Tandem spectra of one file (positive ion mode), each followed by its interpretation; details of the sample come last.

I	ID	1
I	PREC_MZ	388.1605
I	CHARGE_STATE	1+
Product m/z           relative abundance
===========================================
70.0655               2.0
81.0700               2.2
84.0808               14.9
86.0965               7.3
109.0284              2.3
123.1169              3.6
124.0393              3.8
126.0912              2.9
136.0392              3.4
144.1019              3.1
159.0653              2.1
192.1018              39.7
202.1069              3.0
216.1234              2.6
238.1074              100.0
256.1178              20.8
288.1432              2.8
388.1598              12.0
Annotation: Tentative formulas, best first: C17H26NO9+ 0.85. Precursor loses C5H8O4 to 256.1178. Small ions: 86.0965 C5H12N+, 84.0808 C5H10N+. Eluted at 479 s.

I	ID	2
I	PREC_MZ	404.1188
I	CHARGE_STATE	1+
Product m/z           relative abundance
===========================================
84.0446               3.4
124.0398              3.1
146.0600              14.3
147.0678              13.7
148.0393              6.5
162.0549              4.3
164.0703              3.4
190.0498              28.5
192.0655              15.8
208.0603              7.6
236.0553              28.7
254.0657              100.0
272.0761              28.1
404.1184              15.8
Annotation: Best ion formula, uncertain: C16H22NO11+. (p = 0.87). Eluted at 188 s.

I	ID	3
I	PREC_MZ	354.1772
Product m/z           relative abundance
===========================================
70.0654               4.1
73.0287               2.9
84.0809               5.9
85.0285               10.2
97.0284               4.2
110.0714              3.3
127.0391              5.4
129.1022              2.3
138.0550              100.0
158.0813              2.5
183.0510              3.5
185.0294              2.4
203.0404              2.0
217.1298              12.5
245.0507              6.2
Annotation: Small ions: 138.0550 C7H8NO2+, 85.0285 C4H5O2+, 84.0809 C5H10N+. Eluted at 72 s.

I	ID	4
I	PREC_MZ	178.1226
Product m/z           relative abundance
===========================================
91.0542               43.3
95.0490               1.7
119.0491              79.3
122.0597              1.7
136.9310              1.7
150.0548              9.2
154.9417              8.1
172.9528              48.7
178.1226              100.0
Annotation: Best ion formula, uncertain: C11H16NO+. (p = 0.89). Eluted at 422 s.
Structure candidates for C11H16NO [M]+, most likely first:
- trimethyl(phenacyl)azanium, C[N+](C)(C)CC(=O)c1ccccc1 (0.10)
- (2-formylphenyl)methyl-trimethylazanium, C[N+](C)(C)Cc1ccccc1C=O (0.08)
- [(E)-2-(4-hydroxyphenyl)ethenyl]-trimethylazanium, C[N+](C)(C)C=Cc1ccc(O)cc1 (0.08)
- trimethyl-(4-methylbenzoyl)azanium, Cc1ccc(C(=O)[N+](C)(C)C)cc1 (0.04)
- other (0.70)

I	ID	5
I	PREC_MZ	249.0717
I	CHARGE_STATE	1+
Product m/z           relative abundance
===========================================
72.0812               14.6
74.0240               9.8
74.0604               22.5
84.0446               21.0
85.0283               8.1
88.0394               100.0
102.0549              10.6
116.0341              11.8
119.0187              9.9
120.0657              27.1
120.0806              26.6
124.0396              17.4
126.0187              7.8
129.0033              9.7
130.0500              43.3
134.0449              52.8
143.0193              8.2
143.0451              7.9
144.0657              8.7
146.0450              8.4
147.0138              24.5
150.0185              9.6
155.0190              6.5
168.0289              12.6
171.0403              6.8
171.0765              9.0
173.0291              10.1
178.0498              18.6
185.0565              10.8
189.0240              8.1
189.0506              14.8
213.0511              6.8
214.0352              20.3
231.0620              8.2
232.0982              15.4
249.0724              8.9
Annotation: Tentatively Aspartyl-Aspartate, NC(CC(=O)O)C(=O)NC(CC(=O)O)C(=O)O or a related isomer (C8H12N2O7, [M+H]+). Likely class: Carboxylic acids and derivatives. (p = 0.56). Eluted at 90 s.
Structure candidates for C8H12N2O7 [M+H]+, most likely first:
- Aspartyl-Aspartate, NC(CC(=O)O)C(=O)NC(CC(=O)O)C(=O)O (0.56)
- other (0.44)

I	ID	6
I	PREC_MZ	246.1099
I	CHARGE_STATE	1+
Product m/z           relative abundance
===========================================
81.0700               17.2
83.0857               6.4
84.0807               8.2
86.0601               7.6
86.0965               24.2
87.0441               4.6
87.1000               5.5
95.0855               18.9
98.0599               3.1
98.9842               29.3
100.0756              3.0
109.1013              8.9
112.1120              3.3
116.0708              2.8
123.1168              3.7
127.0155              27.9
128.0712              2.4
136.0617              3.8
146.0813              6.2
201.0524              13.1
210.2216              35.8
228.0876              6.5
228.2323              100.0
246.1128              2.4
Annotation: Precursor loses C2H7N to 201.0524. Small ions: 95.0855 C7H11+, 86.0965 C5H12N+, 81.0700 C6H9+. Eluted at 476 s.

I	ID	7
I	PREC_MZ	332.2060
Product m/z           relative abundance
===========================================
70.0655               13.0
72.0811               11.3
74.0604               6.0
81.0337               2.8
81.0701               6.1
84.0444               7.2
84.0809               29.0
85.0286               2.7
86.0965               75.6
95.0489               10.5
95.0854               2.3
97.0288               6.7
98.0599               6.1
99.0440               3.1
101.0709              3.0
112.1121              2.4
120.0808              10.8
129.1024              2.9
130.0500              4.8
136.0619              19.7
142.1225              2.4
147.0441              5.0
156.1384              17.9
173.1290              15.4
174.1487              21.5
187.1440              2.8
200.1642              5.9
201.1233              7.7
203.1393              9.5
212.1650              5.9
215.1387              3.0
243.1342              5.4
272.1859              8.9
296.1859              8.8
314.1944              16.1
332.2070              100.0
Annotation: The ion is C16H30NO6+. A better scan would help confirm this. (p = 0.94). Eluted at 468 s.

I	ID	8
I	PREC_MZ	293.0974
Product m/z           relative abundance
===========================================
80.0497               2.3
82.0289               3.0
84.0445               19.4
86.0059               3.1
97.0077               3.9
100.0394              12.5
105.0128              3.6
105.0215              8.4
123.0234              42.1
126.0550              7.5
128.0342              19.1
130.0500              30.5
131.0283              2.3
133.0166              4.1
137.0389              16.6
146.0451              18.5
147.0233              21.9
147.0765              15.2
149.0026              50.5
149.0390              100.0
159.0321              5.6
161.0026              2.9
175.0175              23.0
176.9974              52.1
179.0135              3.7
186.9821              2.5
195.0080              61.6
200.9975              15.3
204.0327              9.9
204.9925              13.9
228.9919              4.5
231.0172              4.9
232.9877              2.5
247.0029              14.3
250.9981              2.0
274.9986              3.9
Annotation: Best ion formula, uncertain: C10H17N2O8+. A better scan would help confirm this. Much of the strong signal is not assigned to this ion. Eluted at 143 s.

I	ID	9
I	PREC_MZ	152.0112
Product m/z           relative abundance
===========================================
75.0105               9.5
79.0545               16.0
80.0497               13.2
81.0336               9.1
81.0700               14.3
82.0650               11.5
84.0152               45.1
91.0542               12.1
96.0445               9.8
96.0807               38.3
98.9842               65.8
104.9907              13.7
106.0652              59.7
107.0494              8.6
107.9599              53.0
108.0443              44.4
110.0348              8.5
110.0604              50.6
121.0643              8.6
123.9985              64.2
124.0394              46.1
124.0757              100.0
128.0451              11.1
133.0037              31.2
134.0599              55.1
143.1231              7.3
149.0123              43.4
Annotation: No confident match or formula. Eluted at 296 s.

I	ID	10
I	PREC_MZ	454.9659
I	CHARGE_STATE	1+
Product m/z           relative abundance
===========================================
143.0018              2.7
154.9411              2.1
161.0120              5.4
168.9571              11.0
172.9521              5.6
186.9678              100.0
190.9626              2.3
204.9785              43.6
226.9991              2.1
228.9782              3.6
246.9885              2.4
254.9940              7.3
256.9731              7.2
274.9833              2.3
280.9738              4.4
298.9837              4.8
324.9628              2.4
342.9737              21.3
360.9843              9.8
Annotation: Reads as inorganic or metal-containing ion. (p = 0.80). Eluted at 319 s.

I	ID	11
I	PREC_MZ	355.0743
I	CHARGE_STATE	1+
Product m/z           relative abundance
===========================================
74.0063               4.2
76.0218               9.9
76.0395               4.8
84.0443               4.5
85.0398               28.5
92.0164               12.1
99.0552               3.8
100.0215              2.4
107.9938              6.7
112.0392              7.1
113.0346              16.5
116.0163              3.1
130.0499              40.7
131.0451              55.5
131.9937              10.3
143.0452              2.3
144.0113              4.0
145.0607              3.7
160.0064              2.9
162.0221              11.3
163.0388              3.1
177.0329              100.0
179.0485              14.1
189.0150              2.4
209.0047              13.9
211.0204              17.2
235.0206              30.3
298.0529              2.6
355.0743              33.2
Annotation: [M+H]+ of C10H18N4O6S2; probably Cys-Gly disulfide, NC(CSSCC(N)C(=O)NCC(=O)O)C(=O)NCC(=O)O or a near isomer. Likely class: Carboxylic acids and derivatives. (p = 0.74). Eluted at 223 s.
Structure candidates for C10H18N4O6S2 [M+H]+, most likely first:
- Cys-Gly disulfide, NC(CSSCC(N)C(=O)NCC(=O)O)C(=O)NCC(=O)O (0.74)
- other (0.26)

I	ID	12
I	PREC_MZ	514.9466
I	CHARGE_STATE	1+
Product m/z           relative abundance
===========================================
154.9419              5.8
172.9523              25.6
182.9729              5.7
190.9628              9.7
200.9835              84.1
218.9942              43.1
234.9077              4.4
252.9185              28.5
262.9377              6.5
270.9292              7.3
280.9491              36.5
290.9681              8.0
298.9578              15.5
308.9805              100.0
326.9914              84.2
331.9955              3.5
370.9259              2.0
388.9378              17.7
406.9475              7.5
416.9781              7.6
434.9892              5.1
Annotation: Reads as inorganic or metal-containing ion. (p = 0.80). Eluted at 417 s.

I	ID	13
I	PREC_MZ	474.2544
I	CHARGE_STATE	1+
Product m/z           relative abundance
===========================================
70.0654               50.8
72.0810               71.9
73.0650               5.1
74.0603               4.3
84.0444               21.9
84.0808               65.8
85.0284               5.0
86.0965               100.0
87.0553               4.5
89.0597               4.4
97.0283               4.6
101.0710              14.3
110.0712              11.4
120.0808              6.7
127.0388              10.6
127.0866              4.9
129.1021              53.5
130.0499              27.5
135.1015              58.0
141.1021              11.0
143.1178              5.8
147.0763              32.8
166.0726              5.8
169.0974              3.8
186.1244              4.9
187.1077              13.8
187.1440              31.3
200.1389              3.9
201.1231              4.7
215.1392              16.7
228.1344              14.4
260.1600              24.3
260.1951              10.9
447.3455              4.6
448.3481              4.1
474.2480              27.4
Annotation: Likely formula C20H35N5O8 ([M+H]+, ion C20H36N5O8+). (p = 0.73). Eluted at 460 s.

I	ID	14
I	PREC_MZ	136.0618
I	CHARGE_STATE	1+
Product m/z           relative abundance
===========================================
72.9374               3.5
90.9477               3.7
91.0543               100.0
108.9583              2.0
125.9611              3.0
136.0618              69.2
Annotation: The ion is C5H6N5+. Much of the strong signal is not assigned to this ion. Eluted at 170 s.

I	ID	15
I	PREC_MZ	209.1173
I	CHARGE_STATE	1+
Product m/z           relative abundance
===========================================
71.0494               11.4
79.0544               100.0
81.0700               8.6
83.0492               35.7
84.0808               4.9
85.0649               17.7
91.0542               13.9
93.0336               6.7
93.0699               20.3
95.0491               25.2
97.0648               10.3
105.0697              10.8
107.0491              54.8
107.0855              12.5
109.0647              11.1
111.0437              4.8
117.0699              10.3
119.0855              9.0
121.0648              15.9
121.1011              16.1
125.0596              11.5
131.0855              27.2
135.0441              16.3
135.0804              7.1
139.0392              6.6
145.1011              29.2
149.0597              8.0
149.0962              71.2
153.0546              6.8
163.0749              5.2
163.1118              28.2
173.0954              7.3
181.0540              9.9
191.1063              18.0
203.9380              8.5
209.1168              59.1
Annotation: Tentatively 12-hydroxyjasmonic acid, O=C(O)CC1CCC(=O)C1CC=CCCO or a related isomer (C12H18O4, [M+H-H2O]+). (p = 0.62). Eluted at 480 s.
Structure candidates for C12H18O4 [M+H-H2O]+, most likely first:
- 12-hydroxyjasmonic acid, O=C(O)CC1CCC(=O)C1CC=CCCO (0.22)
- 4'-hydroxyjasmonic acid, CC(O)C=CCC1C(=O)CCC1CC(=O)O (0.06)
- other (0.72)

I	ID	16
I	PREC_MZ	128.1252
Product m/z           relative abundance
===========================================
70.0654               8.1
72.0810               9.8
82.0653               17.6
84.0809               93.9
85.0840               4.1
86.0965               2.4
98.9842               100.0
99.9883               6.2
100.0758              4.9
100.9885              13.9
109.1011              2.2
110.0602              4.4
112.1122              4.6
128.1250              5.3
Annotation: No annotation. Eluted at 472 s.

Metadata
Source: Solanum lycopersicum
Mass spectrometer: Q Exactive
Study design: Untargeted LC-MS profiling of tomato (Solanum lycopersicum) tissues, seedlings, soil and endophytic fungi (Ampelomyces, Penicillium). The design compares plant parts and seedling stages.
Material: Seedling
Time: 24h
Extract: methanol-water (1:1)
Method: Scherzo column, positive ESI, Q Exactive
Dataset: Tomato Endophyte Positive Mode
MassIVE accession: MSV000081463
